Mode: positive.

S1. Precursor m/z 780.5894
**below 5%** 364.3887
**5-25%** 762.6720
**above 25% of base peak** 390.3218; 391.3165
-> Tentative composition C45H83NO7P+. RT = 3637 s

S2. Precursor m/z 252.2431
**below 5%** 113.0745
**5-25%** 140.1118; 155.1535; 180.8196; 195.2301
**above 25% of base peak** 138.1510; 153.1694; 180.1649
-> The ion is C15H30N3+. This scan alone may not settle the call. Much of the strong signal is not assigned to this ion. RT = 3642 s

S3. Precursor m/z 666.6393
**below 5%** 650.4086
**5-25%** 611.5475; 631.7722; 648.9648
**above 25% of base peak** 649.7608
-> The ion is C42H84NO4+. This scan alone may not settle the call. Much of the strong signal is not assigned to this ion. RT = 3644 s

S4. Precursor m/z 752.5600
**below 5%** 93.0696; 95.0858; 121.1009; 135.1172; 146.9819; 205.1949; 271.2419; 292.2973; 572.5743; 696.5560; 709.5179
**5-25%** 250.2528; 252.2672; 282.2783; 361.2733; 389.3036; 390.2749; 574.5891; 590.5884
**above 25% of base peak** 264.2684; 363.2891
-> Tentative composition C43H79NO7P+. (p = 0.51). RT = 3647 s.
Peaks:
m/z 709.5179 C41H74O7P+ (loss of C2H5N)
m/z 590.5884 C39H76NO2+
m/z 574.5891 C39H76NO+
m/z 572.5743 C39H74NO+
m/z 390.2749 C20H41NO4P+
m/z 389.3036 C25H41O3+
m/z 363.2891 C23H39O3+
m/z 361.2733 C23H37O3+
m/z 282.2783 C18H36NO+
m/z 271.2419 C20H31+
m/z 264.2684 C18H34N+
m/z 252.2672 C17H34N+
m/z 250.2528 C17H32N+
m/z 121.1009 C9H13+
m/z 95.0858 C7H11+
m/z 93.0696 C7H9+

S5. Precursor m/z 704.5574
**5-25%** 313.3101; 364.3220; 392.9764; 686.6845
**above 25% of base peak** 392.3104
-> The ion is C39H79NO7P+. This scan alone may not settle the call. RT = 3650 s

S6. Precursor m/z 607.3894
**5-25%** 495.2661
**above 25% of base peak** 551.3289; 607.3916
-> Tentative composition C38H56O4P+. (p = 0.52). RT = 3651 s.
Peaks:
m/z 607.3916 C38H56O4P+ precursor
m/z 551.3289 C34H48O4P+ (loss of C4H8)
m/z 495.2661 C30H40O4P+

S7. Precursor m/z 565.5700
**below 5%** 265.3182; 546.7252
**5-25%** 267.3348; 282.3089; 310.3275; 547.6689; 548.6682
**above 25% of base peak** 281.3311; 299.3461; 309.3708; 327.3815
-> The ion is C36H73N2O2+. This scan alone may not settle the call. Much of the strong signal is not assigned to this ion. RT = 3653 s

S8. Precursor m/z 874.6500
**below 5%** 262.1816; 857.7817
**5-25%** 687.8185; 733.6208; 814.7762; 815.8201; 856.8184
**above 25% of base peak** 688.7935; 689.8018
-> Tentative composition C48H93NO10P+. This scan alone may not settle the call. Much of the strong signal is not assigned to this ion. RT = 3657 s

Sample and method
Organism: Homo sapiens
MS platform: LTQ Orbitrap Velos
Time: 0 h
Method: lipidomics LC-MS/MS positive mode, HSS T3 column, LTQ Orbitrap Velos
Treatment: mock infection
Material: primary human airway epithelial cells
Data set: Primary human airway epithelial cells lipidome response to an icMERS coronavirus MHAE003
